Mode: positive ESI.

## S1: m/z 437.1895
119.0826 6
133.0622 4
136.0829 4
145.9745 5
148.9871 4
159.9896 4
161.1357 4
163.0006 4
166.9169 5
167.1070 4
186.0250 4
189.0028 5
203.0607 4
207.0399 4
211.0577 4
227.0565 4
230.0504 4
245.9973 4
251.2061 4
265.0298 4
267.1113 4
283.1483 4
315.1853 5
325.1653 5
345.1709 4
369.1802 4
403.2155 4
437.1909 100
Tentative composition C24H30NaO6+. A better scan would help confirm this. Elutes at 278 s.

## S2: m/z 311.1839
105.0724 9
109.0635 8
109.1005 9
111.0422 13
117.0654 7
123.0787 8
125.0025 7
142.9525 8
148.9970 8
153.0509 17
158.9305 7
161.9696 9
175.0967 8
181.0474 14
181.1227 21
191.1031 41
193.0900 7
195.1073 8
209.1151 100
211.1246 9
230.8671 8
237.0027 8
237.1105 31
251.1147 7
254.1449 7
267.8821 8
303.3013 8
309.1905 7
C17H27O5+; most likely C17H26O5 as [M+H]+. No structure assigned. Elutes at 267 s.
Annotated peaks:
- m/z 237.1105 C13H17O4+ loss of C4H10O
- m/z 209.1151 C12H17O3+
- m/z 175.0967 C8H15O4+
- m/z 109.1005 C8H13+
- m/z 109.0635 C7H9O+

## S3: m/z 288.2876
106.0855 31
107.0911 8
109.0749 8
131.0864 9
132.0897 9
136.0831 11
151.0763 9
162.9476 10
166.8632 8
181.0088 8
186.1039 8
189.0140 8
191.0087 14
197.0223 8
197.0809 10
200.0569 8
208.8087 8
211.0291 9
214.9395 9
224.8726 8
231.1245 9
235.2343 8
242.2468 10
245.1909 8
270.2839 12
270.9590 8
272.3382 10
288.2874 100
Tentative composition C17H38NO2+. A better scan would help confirm this. Elutes at 268 s.

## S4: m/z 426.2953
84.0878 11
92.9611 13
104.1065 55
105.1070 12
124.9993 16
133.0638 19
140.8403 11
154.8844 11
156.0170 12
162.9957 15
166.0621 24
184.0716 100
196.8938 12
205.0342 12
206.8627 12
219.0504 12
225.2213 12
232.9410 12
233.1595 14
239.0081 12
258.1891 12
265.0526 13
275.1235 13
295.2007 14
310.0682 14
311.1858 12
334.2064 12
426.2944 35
A weak lead: LPC O-12:0, C20H44NO6P, [M+H]+. Elutes at 261 s.

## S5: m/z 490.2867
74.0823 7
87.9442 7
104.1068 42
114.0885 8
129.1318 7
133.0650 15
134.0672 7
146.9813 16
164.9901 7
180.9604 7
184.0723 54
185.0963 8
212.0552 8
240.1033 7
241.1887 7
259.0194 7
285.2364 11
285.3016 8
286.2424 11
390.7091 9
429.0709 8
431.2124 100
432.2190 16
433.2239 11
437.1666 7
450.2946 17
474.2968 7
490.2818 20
Likely the lipid LPC 14:0 (C22H46NO7P, [M+Na]+). Elutes at 302 s.
Annotated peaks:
- m/z 431.2124 C19H37NaO7P+ loss of C3H9N
- m/z 185.0963 C13H13O+
- m/z 146.9813 C2H5NaO4P+
- m/z 133.0650 C9H9O+
- m/z 104.1068 C5H14NO+

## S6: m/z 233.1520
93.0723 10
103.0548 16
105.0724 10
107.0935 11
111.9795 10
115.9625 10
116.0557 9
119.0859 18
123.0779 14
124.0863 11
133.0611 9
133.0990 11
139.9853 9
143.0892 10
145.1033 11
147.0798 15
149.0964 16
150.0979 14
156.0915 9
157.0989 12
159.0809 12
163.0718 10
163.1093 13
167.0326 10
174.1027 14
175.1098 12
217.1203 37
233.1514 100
Tentative composition C15H21O2+. Elutes at 306 s.

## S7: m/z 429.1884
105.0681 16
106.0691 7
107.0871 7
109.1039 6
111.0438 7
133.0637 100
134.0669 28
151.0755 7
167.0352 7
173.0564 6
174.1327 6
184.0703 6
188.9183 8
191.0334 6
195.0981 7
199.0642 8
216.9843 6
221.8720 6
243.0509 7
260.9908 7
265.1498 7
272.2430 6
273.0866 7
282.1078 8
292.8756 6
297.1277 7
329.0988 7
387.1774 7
Tentative composition C24H29O7+. Elutes at 267 s.
Annotated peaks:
- m/z 387.1774 C22H27O6+ loss of C2H2O
- m/z 329.0988 C18H17O6+
- m/z 297.1277 C22H17O+
- m/z 191.0334 C10H7O4+
- m/z 151.0755 C9H11O2+
- m/z 133.0637 C9H9O+
- m/z 111.0438 C6H7O2+

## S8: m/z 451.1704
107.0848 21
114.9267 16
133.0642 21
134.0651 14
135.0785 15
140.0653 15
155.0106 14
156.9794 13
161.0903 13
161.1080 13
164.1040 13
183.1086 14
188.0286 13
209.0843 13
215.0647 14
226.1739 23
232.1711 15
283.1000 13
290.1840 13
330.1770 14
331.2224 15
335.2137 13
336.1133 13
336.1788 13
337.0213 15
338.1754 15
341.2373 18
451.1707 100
Tentative composition C24H28NaO7+. Another ion of the same compound would help confirm this. Some main peaks are unassigned, so the spectrum may be mixed. Elutes at 249 s.

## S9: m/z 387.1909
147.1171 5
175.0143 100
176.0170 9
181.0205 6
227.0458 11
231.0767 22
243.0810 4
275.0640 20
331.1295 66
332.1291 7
Tentative composition C19H32O6P+. Elutes at 289 s.
Annotated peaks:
- m/z 331.1295 C15H24O6P+ loss of C4H8
- m/z 231.0767 C10H16O4P+
- m/z 227.0458 C10H12O4P+
- m/z 175.0143 C6H8O4P+
- m/z 147.1171 C11H15+
Candidates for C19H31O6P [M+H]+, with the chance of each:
- 0.18 CC(C)(C)c1ccc(OP2(=O)OCC(CO)(CO)CO2)c(C(C)(C)C)c1 (in silico)
- 0.82 other

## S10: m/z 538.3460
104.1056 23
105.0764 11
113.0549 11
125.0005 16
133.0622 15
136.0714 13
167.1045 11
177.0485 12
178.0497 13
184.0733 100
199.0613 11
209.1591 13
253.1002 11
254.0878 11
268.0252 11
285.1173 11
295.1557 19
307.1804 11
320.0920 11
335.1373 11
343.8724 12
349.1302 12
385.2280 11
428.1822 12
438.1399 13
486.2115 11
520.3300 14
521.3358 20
Ion formula C26H53NO8P+; adduct and structure open. A better scan would help confirm this. Elutes at 265 s.

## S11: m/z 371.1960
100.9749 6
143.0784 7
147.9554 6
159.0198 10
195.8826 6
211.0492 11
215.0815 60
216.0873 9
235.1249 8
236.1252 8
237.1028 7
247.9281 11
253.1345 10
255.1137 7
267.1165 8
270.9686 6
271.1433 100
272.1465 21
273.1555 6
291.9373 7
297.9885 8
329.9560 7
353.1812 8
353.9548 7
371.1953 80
C21H27N2O4+; most likely C21H26N2O4 as [M+H]+. No structure assigned. A better scan would help confirm this. Elutes at 255 s.
Annotated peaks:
- m/z 371.1953 C21H27N2O4+ precursor
- m/z 271.1433 C16H19N2O2+
- m/z 215.0815 C12H11N2O2+
- m/z 211.0492 C12H7N2O2+

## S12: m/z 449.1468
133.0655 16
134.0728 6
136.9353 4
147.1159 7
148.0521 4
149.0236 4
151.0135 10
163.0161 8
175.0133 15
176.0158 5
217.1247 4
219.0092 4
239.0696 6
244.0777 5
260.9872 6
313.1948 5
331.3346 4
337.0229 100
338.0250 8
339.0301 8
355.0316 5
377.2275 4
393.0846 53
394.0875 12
Tentative composition C19H31O8P2+. A better scan would help confirm this. Elutes at 246 s.
Annotated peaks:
- m/z 393.0846 C15H23O8P2+ loss of C4H8
- m/z 337.0229 C11H15O8P2+
- m/z 239.0696 C15H11O3+
- m/z 149.0236 C8H5O3+
- m/z 147.1159 C11H15+
Candidates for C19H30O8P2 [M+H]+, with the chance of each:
- 0.32 CC(C)(C)c1ccc(OP2(=O)OCC3(COP(=O)(O)OC3)CO2)c(C(C)(C)C)c1
- 0.68 other

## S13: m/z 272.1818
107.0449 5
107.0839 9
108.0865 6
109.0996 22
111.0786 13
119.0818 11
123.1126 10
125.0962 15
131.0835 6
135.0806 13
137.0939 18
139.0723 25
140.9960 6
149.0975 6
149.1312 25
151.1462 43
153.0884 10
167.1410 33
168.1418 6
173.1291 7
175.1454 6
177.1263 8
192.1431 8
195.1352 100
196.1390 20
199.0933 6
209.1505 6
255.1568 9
Not annotated. Elutes at 240 s.

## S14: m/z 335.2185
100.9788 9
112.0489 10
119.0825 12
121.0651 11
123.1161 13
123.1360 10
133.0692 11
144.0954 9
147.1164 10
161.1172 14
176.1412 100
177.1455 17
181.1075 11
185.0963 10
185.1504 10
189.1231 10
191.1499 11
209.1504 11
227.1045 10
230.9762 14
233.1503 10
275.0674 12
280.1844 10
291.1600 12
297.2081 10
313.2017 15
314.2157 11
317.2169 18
Fragments with one fitting formula: 161.1172 C8H17O3+, 123.1161 C9H15+, 121.0651 C8H9O+. Elutes at 289 s.

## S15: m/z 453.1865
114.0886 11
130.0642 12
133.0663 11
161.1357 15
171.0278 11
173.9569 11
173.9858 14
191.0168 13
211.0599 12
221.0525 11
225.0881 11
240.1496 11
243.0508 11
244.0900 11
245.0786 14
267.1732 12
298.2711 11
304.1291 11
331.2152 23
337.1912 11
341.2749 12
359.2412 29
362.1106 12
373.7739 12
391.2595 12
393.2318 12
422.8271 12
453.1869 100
Tentative composition C24H30NaO7+. A better scan would help confirm this. Some main peaks are unassigned, so the spectrum may be mixed. Elutes at 260 s.

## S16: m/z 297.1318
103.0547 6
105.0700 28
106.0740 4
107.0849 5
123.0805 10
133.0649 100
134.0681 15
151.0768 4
C15H21O6+; most likely C15H20O6 as [M+H]+. No structure assigned. A better scan would help confirm this. Elutes at 271 s.
Annotated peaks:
- m/z 133.0649 C9H9O+
- m/z 123.0805 C8H11O+
- m/z 107.0849 C8H11+
- m/z 105.0700 C8H9+
- m/z 103.0547 C8H7+

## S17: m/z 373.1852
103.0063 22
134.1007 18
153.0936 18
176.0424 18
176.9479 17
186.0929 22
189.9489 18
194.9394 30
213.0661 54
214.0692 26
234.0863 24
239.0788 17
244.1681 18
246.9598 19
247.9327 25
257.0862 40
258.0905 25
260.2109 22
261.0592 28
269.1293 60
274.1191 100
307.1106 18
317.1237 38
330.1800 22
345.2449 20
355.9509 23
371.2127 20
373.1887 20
Ion formula C19H25N4O4+; adduct and structure open. A better scan would help confirm this. Elutes at 250 s.

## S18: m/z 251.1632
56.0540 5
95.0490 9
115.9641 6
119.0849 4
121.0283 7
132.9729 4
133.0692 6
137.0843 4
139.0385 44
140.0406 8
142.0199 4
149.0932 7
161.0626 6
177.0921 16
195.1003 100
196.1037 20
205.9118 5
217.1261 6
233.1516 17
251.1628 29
C15H23O3+; most likely C15H22O3 as [M+H]+. No structure assigned. A better scan would help confirm this. Elutes at 304 s.
Annotated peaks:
- m/z 251.1628 C15H23O3+ precursor
- m/z 233.1516 C15H21O2+ loss of H2O
- m/z 195.1003 C11H15O3+ loss of C4H8
- m/z 139.0385 C7H7O3+
- m/z 121.0283 C7H5O2+
- m/z 119.0849 C9H11+
- m/z 95.0490 C6H7O+
Candidates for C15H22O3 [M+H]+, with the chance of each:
- 0.23 Octylparaben, CCCCCCCCOC(=O)c1ccc(O)cc1
- 0.77 other

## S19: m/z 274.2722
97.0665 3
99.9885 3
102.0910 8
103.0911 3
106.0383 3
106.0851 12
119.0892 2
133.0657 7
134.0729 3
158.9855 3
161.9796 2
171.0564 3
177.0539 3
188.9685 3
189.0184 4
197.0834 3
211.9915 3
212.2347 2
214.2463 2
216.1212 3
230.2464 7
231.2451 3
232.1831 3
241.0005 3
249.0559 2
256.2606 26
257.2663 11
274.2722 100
Tentative composition C16H36NO2+. Elutes at 250 s.

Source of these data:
Source: Homo sapiens
Mass spectrometer: maXis
Preparation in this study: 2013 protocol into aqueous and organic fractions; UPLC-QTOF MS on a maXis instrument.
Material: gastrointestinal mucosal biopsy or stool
Method: organic extract, maXis
Title: Human dataset
